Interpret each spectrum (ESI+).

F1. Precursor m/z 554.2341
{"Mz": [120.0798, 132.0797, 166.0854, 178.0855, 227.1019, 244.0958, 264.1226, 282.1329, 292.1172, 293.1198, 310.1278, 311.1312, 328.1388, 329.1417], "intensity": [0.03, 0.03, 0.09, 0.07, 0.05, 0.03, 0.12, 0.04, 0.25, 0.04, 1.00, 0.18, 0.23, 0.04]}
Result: Candidate ion formulas, none certain: C28H37NNaO9+, score 0.16. Elutes at 34 s.

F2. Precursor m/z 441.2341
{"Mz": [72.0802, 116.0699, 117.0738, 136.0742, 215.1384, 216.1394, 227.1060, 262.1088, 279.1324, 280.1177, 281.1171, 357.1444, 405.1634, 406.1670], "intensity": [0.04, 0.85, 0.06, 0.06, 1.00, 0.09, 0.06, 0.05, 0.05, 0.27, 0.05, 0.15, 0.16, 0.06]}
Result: C20H33N4O7+; most likely C20H32N4O7 as [M+H]+. No structure assigned. Confidence 0.89. Elutes at 39 s.
Peaks: 72.0802 C4H10N+; 116.0699 C5H10NO2+; 136.0742 C8H10NO+; 215.1384 C10H19N2O3+; 227.1060 C15H15O2+; 279.1324 C14H19N2O4+ loss of C6H14N2O3; 280.1177 C14H18NO5+ loss of C6H15N3O2; 281.1171 C18H17O3+ loss of C2H16N4O4

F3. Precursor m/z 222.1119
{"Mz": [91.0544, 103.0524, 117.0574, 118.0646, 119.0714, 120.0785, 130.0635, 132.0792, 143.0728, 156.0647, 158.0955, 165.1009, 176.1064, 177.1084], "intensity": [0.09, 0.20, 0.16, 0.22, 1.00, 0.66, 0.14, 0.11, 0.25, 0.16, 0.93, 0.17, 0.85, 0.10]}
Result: Tentative composition C12H16NO3+. This spectrum alone may not be enough to confirm it. Confidence 0.83. Elutes at 40 s.
Peaks: 91.0544 C7H7+ loss of C5H9NO3; 117.0574 C8H7N+•; 118.0646 C8H8N+ loss of C4H8O3; 119.0714 C8H9N+•; 130.0635 C9H8N+ loss of C3H8O3; 132.0792 C9H10N+ loss of C3H6O3; 143.0728 C10H9N+•; 156.0647 C7H10NO3+ loss of C5H6; 158.0955 C11H12N+ loss of CH2O2 + H2O; 176.1064 C11H14NO+ loss of CH2O2
Ranked candidates for C12H15NO3 [M+H]+: 2-(2-oxopropylamino)-3-phenylpropanoic acid, CC(=O)CNC(Cc1ccccc1)C(=O)O, p=0.45; other, p=0.55

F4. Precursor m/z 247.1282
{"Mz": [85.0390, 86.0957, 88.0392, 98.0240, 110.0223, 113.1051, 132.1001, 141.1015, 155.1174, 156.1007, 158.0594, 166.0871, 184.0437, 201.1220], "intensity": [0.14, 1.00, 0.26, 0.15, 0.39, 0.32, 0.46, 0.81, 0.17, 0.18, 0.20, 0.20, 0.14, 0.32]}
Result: Tentatively aspartylleucine, CC(C)CC(NC(=O)C(N)CC(=O)O)C(=O)O or a related isomer (C10H18N2O5, [M+H]+). Likely class: Carboxylic acids and derivatives. Confidence 0.63. Elutes at 41 s.
Peaks: 85.0390 C3H5N2O+ loss of C7H14O4; 86.0957 C5H12N+ loss of C5H7NO5; 88.0392 C3H6NO2+ loss of C7H13NO3; 98.0240 C4H4NO2+ loss of C6H15NO3; 110.0223 C5H4NO2+ loss of C5H15NO3; 141.1015 C7H13N2O+ loss of C3H6O4; 155.1174 C8H15N2O+ loss of C2H4O4; 156.1007 C8H14NO2+ loss of C2H5NO3; 158.0594 C10H8NO+ loss of H11NO4; 201.1220 C9H17N2O3+ loss of CH2O2
Ranked candidates for C10H18N2O5 [M+H]+: aspartylleucine, CC(C)CC(NC(=O)C(N)CC(=O)O)C(=O)O, p=0.63; Asp-Ile, CCC(C)C(NC(=O)C(N)CC(=O)O)C(=O)O, p=0.08; other, p=0.29

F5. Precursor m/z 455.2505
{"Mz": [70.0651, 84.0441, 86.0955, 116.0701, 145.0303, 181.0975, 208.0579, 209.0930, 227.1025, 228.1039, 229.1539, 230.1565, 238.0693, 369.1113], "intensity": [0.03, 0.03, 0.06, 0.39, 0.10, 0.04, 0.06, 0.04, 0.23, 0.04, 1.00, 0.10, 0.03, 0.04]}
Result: By mass alone: 116.0701 C5H10NO2+, 86.0955 C5H12N+. Elutes at 42 s.

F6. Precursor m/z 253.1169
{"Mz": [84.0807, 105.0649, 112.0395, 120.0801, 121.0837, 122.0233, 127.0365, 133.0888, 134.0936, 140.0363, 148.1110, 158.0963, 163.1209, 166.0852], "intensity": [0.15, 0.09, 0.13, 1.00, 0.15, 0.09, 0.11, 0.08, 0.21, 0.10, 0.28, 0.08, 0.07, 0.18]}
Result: Tentatively Ser-phe, NC(CO)C(=O)NC(Cc1ccccc1)C(=O)O or a related isomer (C12H16N2O4, [M+H]+). Likely class: Carboxylic acids and derivatives. Confidence 0.62. Elutes at 50 s.
Peaks: 84.0807 C5H10N+ loss of C7H7NO4; 105.0649 C3H9N2O2+ loss of C9H8O2; 112.0395 C5H6NO2+ loss of C7H11NO2; 120.0801 C8H10N+ loss of C4H7NO4; 122.0233 C6H4NO2+ loss of C6H13NO2; 148.1110 C10H14N+ loss of C2H3NO4; 158.0963 C11H12N+ loss of CH5NO4; 166.0852 C9H12NO2+ loss of C3H5NO2
Ranked candidates for C12H16N2O4 [M+H]+: Ser-phe, NC(CO)C(=O)NC(Cc1ccccc1)C(=O)O, p=0.37; H-Phe-Ser-OH, NC(Cc1ccccc1)C(=O)NC(CO)C(=O)O, p=0.03; other, p=0.60

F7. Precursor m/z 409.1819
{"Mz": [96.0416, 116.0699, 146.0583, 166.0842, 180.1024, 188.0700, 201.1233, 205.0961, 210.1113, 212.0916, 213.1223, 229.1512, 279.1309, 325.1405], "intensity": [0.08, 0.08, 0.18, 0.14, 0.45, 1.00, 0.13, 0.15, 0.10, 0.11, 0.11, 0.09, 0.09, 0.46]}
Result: By mass alone: 116.0699 C5H10NO2+. Elutes at 54 s.

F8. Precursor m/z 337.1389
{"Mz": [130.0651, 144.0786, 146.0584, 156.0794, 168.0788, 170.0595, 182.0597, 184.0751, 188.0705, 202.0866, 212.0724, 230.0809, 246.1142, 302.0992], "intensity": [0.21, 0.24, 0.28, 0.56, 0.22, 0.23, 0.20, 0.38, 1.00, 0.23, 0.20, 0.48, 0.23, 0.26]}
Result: By mass alone: 156.0794 C11H10N+, 130.0651 C9H8N+. Commonly read as 130.0651 (indole methylene), though other structures fit. Elutes at 54 s.

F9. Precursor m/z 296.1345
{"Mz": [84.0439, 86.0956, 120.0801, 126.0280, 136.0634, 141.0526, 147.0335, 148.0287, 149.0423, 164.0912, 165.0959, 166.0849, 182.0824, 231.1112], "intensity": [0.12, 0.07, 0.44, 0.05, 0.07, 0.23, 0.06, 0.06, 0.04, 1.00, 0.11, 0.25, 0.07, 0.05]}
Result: Tentatively n6-ethyladenosine, CCNc1ncnc2c1ncn2C1OC(CO)C(O)C1O or a related isomer (C12H17N5O4, [M+H]+). Confidence 0.62. Elutes at 66 s.
Peaks: 84.0439 C4H6NO+; 86.0956 C5H12N+; 120.0801 C8H10N+ loss of C4H8N4O4; 141.0526 C5H7N3O2+•; 166.0849 C9H12NO2+ loss of C3H6N4O2
Ranked candidates for C12H17N5O4 [M+H]+: N6,N6-Dimethyladenosine, CN(C)c1ncnc2c1ncn2C1OC(CO)C(O)C1O, p=0.16; n6-ethyladenosine, CCNc1ncnc2c1ncn2C1OC(CO)C(O)C1O, p=0.03; other, p=0.81

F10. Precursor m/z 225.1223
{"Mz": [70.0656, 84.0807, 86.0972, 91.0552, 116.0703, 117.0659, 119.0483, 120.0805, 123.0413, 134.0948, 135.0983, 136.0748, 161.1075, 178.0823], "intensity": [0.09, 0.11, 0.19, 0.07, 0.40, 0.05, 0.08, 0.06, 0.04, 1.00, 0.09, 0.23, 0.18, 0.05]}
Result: C11H17N2O3+; most likely C11H16N2O3 as [M+H]+. No structure assigned. A better scan would help confirm this. Confidence 0.88. Elutes at 69 s.
Peaks: 70.0656 C4H8N+ loss of C7H9NO3; 84.0807 C5H10N+ loss of C6H7NO3; 116.0703 C5H10NO2+ loss of C6H7NO; 117.0659 C4H9N2O2+ loss of C7H8O; 119.0483 C8H7O+ loss of C3H10N2O2; 120.0805 C8H10N+ loss of C3H7NO3; 134.0948 C9H12N+ loss of C2H5NO3; 136.0748 C8H10NO+ loss of C3H7NO2

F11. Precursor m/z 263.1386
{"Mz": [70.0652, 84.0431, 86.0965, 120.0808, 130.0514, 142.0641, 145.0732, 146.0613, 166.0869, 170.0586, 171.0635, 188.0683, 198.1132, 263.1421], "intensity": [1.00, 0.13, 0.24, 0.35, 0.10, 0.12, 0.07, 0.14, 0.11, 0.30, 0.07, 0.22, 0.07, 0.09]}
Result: Tentatively Prolylyphenylalanine, O=C(O)C(Cc1ccccc1)NC(=O)C1CCCN1 or a related isomer (C14H18N2O3, [M+H]+). Likely class: Carboxylic acids and derivatives. Confidence 0.65. Elutes at 78 s.
Peaks: 70.0652 C4H8N+ loss of C10H11NO3; 84.0431 C4H6NO+ loss of C10H13NO2; 86.0965 C5H12N+ loss of C9H7NO3; 120.0808 C8H10N+ loss of C6H9NO3; 142.0641 C10H8N+ loss of C4H11NO3; 170.0586 C11H8NO+ loss of C3H11NO2
Ranked candidates for C14H18N2O3 [M+H]+: Prolylyphenylalanine, O=C(O)C(Cc1ccccc1)NC(=O)C1CCCN1, p=0.65; other, p=0.35

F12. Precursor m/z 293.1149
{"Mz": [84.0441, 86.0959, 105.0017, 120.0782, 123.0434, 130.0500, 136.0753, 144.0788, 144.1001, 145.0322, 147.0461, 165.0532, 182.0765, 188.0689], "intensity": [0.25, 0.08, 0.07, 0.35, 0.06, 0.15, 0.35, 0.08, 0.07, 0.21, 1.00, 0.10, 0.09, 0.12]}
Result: By mass alone: 136.0753 C8H10NO+, 123.0434 C7H7O2+, 86.0959 C5H12N+, 84.0441 C4H6NO+. Commonly read as 136.0753 (tyrosine immonium), 84.0441 (glutamate or glutamine fragment), though other structures fit. Elutes at 78 s.

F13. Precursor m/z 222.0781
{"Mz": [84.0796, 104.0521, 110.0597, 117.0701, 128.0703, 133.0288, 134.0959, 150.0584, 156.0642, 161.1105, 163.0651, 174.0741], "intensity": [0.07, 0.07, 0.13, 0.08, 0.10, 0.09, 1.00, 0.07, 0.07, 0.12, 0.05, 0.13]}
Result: Mass differences fit CH4S to 174.0741. By mass alone: 134.0959 C9H12N+, 128.0703 C6H10NO2+, 84.0796 C5H10N+. Elutes at 79 s.

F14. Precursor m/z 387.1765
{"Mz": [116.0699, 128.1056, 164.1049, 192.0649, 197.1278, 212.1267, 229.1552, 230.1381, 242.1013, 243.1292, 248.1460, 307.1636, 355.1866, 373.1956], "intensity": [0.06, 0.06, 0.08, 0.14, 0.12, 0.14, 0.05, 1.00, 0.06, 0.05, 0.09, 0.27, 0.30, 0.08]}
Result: By mass alone: 116.0699 C5H10NO2+. Elutes at 81 s.

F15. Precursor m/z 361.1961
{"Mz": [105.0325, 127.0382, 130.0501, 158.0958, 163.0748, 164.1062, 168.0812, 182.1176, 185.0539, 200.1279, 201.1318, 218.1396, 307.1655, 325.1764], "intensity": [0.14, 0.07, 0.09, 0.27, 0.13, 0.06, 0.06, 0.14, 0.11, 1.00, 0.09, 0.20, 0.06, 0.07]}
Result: C16H29N2O7+; most likely C16H28N2O7 as [M+H]+. No structure assigned. Confidence 0.71. Elutes at 84 s.
Peaks: 105.0325 C7H5O+; 127.0382 C6H7O3+; 130.0501 C5H8NO3+; 158.0958 C11H12N+; 163.0748 C10H11O2+ loss of C6H18N2O5; 164.1062 C10H14NO+ loss of C6H15NO6; 185.0539 C7H9N2O4+ loss of C9H20O3; 200.1279 C10H18NO3+ loss of C6H11NO4; 218.1396 C13H18N2O+•

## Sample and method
Source given for the study: food fermentation metagenome
Instrument: maXis
Preparation in this study: Ethanol extraction of fermented liquids; C18 reversed-phase UHPLC, Bruker maXis Impact, positive polarity LC-MS/MS.
Study design: Untargeted LC-MS/MS metabolomics of commercial and homemade fermented beverages and related liquid foods (beer, wine, kombucha, spirits, kefir and others) from the Global FoodOmics project. Samples differ by product type and there is no experimental intervention.
Setting: food
Material: Teriyaki_sauce
Extract: ethanol
Food ontology: plant
Method: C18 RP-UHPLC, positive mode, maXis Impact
Data set: GFOP - Food - Plate3 fermentedLQ
